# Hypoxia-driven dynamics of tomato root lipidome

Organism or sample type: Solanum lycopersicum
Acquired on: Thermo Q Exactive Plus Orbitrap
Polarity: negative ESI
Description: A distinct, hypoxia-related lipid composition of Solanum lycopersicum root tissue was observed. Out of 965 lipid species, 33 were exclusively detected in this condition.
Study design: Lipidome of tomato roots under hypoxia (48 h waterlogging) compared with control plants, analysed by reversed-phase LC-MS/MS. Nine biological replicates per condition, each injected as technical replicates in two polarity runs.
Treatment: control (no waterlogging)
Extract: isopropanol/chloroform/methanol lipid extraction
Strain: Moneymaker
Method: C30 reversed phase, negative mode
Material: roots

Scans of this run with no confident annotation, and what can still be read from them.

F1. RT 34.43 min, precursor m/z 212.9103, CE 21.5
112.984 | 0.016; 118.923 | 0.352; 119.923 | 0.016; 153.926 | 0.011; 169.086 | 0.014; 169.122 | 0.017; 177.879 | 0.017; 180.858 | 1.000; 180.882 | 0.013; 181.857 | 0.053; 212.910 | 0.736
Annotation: Likely inorganic or metal-containing ion. Estimated probability 0.80. The spectrum may be mixed.

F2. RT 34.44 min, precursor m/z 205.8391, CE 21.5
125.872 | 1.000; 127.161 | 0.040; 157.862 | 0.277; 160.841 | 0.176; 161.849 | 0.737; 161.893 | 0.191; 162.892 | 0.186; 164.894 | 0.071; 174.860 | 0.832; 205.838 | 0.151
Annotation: Likely inorganic or metal-containing ion. Estimated probability 0.80.

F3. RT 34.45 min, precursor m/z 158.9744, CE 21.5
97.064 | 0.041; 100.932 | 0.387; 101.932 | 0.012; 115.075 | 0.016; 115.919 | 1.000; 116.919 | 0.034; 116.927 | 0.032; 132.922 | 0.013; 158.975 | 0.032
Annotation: Likely inorganic or metal-containing ion. Estimated probability 0.80.

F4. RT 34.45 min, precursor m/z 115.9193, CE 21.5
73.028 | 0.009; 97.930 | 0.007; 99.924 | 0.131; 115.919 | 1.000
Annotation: Likely inorganic or metal-containing ion. A better scan would help confirm this. Estimated probability 0.78.

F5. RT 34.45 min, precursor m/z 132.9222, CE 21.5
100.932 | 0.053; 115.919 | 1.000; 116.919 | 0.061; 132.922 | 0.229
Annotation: Likely inorganic or metal-containing ion. A better scan would help confirm this. Estimated probability 0.77.

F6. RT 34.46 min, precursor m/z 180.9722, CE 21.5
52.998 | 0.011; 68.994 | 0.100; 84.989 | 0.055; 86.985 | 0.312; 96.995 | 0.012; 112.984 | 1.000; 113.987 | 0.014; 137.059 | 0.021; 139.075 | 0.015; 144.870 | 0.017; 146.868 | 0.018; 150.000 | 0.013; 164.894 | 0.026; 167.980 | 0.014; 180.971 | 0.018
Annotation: Likely inorganic or metal-containing ion. Estimated probability 0.80.

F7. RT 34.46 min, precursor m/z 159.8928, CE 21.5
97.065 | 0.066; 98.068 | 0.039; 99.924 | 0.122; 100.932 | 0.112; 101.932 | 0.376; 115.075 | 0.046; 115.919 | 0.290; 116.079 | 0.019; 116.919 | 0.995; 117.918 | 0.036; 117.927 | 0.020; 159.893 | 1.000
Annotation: Likely inorganic or metal-containing ion. Estimated probability 0.80. The spectrum may be mixed.

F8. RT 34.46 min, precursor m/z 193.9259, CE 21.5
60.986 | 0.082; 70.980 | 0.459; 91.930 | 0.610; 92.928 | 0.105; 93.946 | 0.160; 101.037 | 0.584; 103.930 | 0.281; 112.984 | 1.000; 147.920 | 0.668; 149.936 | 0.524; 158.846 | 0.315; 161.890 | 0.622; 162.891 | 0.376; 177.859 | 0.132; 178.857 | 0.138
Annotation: Likely inorganic or metal-containing ion. Estimated probability 0.80. The spectrum may be mixed.

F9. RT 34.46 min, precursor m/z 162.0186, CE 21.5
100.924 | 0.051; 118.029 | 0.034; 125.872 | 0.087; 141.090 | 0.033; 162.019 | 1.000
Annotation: Likely inorganic or metal-containing ion. A better scan would help confirm this. Estimated probability 0.78.

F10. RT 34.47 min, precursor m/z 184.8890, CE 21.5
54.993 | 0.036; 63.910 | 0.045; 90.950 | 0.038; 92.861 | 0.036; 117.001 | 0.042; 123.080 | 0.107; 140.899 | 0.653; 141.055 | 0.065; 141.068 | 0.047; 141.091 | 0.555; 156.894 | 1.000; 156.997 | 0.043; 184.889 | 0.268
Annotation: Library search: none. No formula scored well. Precursor loses CO to 156.894, CO2 to 140.899. The spectrum may be mixed.

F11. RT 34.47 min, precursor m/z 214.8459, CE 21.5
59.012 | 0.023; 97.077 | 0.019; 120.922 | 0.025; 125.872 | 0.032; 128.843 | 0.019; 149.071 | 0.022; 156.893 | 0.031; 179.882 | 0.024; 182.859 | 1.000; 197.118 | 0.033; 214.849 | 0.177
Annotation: Likely inorganic or metal-containing ion. A better scan would help confirm this. Estimated probability 0.78. The spectrum may be mixed.

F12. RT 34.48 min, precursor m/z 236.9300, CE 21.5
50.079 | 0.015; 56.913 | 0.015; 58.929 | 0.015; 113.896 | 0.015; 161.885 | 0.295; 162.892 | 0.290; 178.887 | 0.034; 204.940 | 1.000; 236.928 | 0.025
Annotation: Likely inorganic or metal-containing ion. Estimated probability 0.80.

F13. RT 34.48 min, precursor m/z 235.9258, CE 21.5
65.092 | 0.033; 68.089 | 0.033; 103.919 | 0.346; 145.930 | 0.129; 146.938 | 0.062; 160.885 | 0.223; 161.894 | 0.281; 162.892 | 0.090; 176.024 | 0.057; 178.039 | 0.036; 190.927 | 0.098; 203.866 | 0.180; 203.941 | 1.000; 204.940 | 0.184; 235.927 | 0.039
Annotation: Likely inorganic or metal-containing ion. Estimated probability 0.80.

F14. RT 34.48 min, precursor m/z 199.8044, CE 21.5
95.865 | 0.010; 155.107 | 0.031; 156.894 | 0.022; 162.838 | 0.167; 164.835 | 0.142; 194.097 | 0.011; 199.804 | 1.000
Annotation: Likely inorganic or metal-containing ion. A better scan would help confirm this. Estimated probability 0.78.

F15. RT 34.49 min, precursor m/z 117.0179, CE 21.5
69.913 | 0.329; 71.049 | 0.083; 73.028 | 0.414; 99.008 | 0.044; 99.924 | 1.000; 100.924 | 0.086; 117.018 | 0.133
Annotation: Likely inorganic or metal-containing ion. Estimated probability 0.80. The spectrum may be mixed.

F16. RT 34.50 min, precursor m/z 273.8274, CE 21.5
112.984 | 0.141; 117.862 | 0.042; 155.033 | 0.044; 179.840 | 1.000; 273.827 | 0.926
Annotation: Likely inorganic or metal-containing ion. Estimated probability 0.65.

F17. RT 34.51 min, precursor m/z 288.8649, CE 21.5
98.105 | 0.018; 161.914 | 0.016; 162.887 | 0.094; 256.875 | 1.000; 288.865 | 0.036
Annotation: Likely inorganic or metal-containing ion. A better scan would help confirm this. Estimated probability 0.78.

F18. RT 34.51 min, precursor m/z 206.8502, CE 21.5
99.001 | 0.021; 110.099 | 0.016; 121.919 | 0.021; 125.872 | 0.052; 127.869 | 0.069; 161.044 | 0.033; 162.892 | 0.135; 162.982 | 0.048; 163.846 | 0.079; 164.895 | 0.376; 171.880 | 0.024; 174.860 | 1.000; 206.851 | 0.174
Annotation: Likely inorganic or metal-containing ion. Estimated probability 0.80. The spectrum may be mixed.

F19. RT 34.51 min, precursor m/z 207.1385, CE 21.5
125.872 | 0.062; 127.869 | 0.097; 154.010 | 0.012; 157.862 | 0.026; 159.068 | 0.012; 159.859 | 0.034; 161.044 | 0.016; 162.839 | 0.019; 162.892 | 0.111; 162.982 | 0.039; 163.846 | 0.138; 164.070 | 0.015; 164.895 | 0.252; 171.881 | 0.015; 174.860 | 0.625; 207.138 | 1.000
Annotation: Ion formula C13H19O2-; adduct and structure open. Possibly formed in the source. The spectrum may be mixed.

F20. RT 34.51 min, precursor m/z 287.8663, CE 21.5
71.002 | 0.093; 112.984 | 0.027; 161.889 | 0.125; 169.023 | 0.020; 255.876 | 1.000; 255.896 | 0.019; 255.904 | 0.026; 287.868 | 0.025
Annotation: Likely inorganic or metal-containing ion. A better scan would help confirm this. Estimated probability 0.78.

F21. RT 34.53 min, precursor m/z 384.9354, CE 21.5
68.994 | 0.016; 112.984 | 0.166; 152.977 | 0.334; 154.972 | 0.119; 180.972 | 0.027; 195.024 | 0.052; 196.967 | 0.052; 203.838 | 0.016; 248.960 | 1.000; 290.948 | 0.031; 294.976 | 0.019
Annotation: Likely inorganic or metal-containing ion. Estimated probability 0.80.

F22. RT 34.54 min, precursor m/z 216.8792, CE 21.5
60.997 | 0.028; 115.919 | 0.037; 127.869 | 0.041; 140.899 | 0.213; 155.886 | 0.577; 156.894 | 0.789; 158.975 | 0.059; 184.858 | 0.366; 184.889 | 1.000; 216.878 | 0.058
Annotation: Likely inorganic or metal-containing ion. Estimated probability 0.80.

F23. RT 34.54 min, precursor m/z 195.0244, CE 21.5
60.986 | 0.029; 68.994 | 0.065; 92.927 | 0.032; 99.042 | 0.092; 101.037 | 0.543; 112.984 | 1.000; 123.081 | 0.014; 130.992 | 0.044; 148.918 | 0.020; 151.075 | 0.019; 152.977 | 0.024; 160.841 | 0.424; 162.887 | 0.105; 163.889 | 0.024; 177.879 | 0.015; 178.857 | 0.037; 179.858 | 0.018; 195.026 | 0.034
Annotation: Likely inorganic or metal-containing ion. Estimated probability 0.80.

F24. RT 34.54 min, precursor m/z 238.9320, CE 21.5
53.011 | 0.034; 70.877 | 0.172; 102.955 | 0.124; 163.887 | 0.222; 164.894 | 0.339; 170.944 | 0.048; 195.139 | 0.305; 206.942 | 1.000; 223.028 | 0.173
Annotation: Likely inorganic or metal-containing ion. Estimated probability 0.80.

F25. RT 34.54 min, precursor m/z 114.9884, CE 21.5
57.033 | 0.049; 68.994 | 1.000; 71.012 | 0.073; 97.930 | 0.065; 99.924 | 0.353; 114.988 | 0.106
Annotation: Likely inorganic or metal-containing ion. A better scan would help confirm this. Estimated probability 0.78.
